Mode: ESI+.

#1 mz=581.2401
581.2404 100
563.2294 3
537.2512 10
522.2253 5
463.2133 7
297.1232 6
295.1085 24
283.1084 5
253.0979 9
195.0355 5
C33H33N4O6+; most likely C33H32N4O6 as [M+H]+. No structure assigned. Class: Tetrapyrroles and derivatives. Confidence 0.72. Observed at 31 s.
Peaks: 581.2404 = C33H33N4O6+ precursor | 563.2294 = C33H31N4O5+ | 537.2512 = C32H33N4O4+ | 297.1232 = C17H17N2O3+ | 295.1085 = C17H15N2O3+ | 283.1084 = C16H15N2O3+ | 253.0979 = C15H13N2O2+

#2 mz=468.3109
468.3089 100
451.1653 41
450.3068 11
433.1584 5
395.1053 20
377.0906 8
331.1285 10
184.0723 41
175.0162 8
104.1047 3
Ion formula C22H47NO7P+; adduct and structure open. Observed at 59 s.

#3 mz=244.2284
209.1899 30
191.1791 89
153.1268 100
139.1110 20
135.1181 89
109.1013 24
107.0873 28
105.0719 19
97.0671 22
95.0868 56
Best ion formula, uncertain: C14H30NO2+. This scan alone may not settle the call. Much of the strong signal is not assigned to this ion. Observed at 50 s.

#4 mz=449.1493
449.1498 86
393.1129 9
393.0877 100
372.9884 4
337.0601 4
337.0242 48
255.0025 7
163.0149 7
Best ion formula, uncertain: C19H31O8P2+. This scan alone may not settle the call. Confidence 0.71. Observed at 56 s.
Possible structures for C19H30O8P2 [M+H]+ (probability): CC(C)(C)c1ccc(OP2(=O)OCC3(COP(=O)(O)OC3)CO2)c(C(C)(C)C)c1, p=0.32 | not listed, p=0.68
Peaks: 449.1498 = C19H31O8P2+ precursor | 393.0877 = C15H23O8P2+ | 337.0601 = C12H19O7P2+ | 337.0242 = C11H15O8P2+ | 163.0149 = C5H8O4P+

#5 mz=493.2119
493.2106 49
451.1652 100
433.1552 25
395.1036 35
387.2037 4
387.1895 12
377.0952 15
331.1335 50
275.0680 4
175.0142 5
Best ion formula, uncertain: C22H39O8P2+. This ion alone may not settle the call. Confidence 0.72. Observed at 51 s.
Peaks: 493.2106 = C22H39O8P2+ precursor | 451.1652 = C19H33O8P2+ | 433.1552 = C19H31O7P2+ | 395.1036 = C15H25O8P2+

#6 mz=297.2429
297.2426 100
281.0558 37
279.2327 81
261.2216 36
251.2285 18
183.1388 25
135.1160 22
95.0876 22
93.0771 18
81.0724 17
Ion formula C18H33O3+; adduct and structure open. Observed at 53 s.

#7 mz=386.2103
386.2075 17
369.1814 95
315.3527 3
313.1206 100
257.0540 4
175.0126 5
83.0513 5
Best ion formula, uncertain: C19H33NO5P+. Confidence 0.57. Observed at 53 s.
Peaks: 386.2075 = C19H33NO5P+ precursor | 369.1814 = C19H30O5P+ | 313.1206 = C15H22O5P+

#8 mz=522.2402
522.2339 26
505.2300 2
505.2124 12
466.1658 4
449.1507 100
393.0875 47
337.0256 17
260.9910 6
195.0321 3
Mass differences fit NH3 to 505.2124. Candidate ion formulas, none certain: C27H37N3NaO4S+ (90% of fragment height). Observed at 56 s.

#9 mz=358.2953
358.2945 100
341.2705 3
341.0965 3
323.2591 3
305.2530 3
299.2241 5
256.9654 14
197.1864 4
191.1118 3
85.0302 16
Mass differences fit NH3 to 341.2705, H2O + NH3 to 323.2591. Observed at 45 s.

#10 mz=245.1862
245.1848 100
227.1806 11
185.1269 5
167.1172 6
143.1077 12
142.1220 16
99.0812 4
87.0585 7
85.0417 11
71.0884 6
Best ion formula, uncertain: C12H25N2O3+. Observed at 32 s.

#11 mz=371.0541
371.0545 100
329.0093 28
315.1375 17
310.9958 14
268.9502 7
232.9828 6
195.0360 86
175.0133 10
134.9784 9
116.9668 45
Likely metal adduct ion. Confidence 0.78. Observed at 58 s.

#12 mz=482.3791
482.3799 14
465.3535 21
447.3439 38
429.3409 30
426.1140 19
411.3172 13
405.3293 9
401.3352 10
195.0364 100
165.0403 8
Mass differences fit NH3 to 465.3535, H2O + NH3 to 447.3439. Observed at 59 s.

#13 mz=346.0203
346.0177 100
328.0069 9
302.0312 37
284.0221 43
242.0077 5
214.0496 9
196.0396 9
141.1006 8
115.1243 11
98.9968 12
Mass differences fit CO2 to 302.0312. Observed at 61 s.

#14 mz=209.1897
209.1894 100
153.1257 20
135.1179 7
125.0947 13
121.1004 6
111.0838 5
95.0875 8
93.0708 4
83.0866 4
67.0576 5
C14H25O+; most likely C14H24O as [M+H]+. No structure assigned. Observed at 52 s.

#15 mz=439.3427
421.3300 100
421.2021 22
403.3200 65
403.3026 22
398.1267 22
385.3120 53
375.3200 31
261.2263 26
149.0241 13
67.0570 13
Mass differences fit 3 H2O to 385.3120. Candidate ion formulas, none certain: C26H47O5+ (46% of fragment height). Top candidate: [M+H]+ of C26H46O5. Under C26H47O5+: fragment formulas: 421.3300 C26H45O4+, 403.3200 C26H43O3+, 385.3120 C26H41O2+, 149.0241 C8H5O3+. Observed at 53 s.

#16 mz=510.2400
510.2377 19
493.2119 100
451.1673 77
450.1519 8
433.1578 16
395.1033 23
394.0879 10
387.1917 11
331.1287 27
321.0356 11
C22H42NO8P2+; most likely C22H38O8P2 as [M+NH4]+. No structure assigned. This scan alone may not settle the call. Confidence 0.76. Observed at 51 s.
Peaks: 510.2377 = C22H42NO8P2+ precursor | 493.2119 = C22H39O8P2+ | 451.1673 = C19H33O8P2+ | 395.1033 = C15H25O8P2+

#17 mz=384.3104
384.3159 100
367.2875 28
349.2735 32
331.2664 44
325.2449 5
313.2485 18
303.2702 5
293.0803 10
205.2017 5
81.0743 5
Mass differences fit H2O + NH3 to 349.2735. Observed at 53 s.

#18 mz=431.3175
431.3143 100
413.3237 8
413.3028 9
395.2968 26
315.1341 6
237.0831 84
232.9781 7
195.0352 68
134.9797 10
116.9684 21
Best ion formula, uncertain: C27H43O4+. Much of the strong signal is not assigned to this ion. Observed at 46 s.

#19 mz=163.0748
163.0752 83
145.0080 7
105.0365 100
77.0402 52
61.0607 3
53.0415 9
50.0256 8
Ion formula C10H11O2+; adduct and structure open. This scan alone may not settle the call. Much of the strong signal is not assigned to this ion. Observed at 57 s.

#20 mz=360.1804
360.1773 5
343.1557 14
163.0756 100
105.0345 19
Tentatively Di(propylene glycol) dibenzoate, CC(COCC(C)OC(=O)c1ccccc1)OC(=O)c1ccccc1 or a related isomer (C20H22O5, [M+NH4]+). Confidence 0.58. Observed at 58 s.
Possible structures for C20H22O5 [M+NH4]+ (probability): Di(propylene glycol) dibenzoate, CC(COCC(C)OC(=O)c1ccccc1)OC(=O)c1ccccc1, p=0.40 | 3-(3-benzoyloxypropoxy)propyl benzoate, O=C(OCCCOCCCOC(=O)c1ccccc1)c1ccccc1, p=0.08 | 2-(2-benzoyloxypropoxy)propyl benzoate, CC(COC(=O)c1ccccc1)OCC(C)OC(=O)c1ccccc1, p=0.04 | 2-(1-benzoyloxypropan-2-yloxy)propyl benzoate, CC(COC(=O)c1ccccc1)OC(C)COC(=O)c1ccccc1, p=0.03 | not listed, p=0.45
Peaks: 360.1773 = C20H26NO5+ precursor | 343.1557 = C20H23O5+ | 163.0756 = C10H11O2+ | 105.0345 = C7H5O+

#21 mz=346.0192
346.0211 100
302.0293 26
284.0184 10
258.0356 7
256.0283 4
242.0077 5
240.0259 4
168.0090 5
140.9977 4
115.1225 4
Likely metal adduct ion. Confidence 0.65. Observed at 31 s.

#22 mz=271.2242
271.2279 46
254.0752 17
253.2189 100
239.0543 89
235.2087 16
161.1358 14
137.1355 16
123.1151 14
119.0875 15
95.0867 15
No annotation. Observed at 45 s.

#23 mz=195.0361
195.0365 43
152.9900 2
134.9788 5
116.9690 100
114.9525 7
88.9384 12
Likely inorganic or metal-containing ion. Confidence 0.80. Observed at 55 s.

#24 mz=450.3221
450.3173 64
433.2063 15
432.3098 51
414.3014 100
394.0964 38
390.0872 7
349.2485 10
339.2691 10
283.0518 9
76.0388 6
Mass differences fit 2 H2O to 414.3014. Low-mass fragments fit 76.0388 C2H6NO2+. Observed at 29 s.

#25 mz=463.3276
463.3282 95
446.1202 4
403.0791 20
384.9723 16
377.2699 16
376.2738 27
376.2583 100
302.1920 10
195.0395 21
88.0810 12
Candidate ion formulas, none certain: C25H43N4O4+ (63% of fragment height). Observed at 36 s.

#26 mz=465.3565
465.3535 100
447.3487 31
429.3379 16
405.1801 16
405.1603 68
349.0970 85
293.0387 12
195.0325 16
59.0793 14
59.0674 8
Mass differences fit 2 H2O to 429.3379. Observed at 56 s.

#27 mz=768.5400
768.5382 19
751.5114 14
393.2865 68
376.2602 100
Best ion formula, uncertain: C42H70N7O6+. This ion alone may not settle the call. Confidence 0.68. Observed at 34 s.
Peaks: 768.5382 = C42H70N7O6+ precursor | 751.5114 = C42H67N6O6+ | 393.2865 = C21H37N4O3+ | 376.2602 = C21H34N3O3+

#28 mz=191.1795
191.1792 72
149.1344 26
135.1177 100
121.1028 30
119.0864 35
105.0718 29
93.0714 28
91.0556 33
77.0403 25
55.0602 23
Ion formula C14H23+; adduct and structure open. This scan alone may not settle the call. Observed at 50 s.

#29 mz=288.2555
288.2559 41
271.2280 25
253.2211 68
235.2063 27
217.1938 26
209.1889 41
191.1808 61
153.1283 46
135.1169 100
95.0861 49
No confident match or formula. Observed at 50 s.

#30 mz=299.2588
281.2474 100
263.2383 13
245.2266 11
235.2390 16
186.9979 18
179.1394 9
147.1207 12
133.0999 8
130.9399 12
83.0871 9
C18H35O3+; most likely C18H34O3 as [M+H]+. No structure assigned. This scan alone may not settle the call. Confidence 0.84. Observed at 60 s.
Possible structures (probability): 10-Oxooctadecanoic acid, CCCCCCCCC(=O)CCCCCCCCC(=O)O as [M+H]+, p=0.06 | 12-Oxooctadecanoic acid, CCCCCCC(=O)CCCCCCCCCCC(=O)O as [M+H]+, p=0.03 | 9,10-Dihydroxystearic acid, CCCCCCCCC(O)C(O)CCCCCCCC(=O)O as [M+H-H2O]+, p=0.03 | not listed, p=0.88
Peaks: 281.2474 = C18H33O2+ | 263.2383 = C18H31O+ | 245.2266 = C18H29+

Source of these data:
Study organism: Homo sapiens/Rattus norvegicus
Run details: method: QTOF positive mode
Data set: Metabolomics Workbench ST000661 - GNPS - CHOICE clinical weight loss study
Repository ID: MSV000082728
